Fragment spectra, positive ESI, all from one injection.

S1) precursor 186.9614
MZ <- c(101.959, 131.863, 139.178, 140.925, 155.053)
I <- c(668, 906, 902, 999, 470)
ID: Likely inorganic or metal-containing ion. Observed at 2.6 min.

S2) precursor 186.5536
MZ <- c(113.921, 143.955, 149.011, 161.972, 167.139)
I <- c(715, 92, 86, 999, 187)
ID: Likely inorganic or metal-containing ion. Observed at 3.4 min.

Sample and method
Species: Fungi
Acquired on: amaZon X
Preparation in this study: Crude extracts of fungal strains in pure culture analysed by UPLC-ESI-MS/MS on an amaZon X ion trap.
Material: crude extract of pure fungal culture
Method: UPLC-ESI-MS/MS, amaZon X
Setting: root endosphere isolate
Study: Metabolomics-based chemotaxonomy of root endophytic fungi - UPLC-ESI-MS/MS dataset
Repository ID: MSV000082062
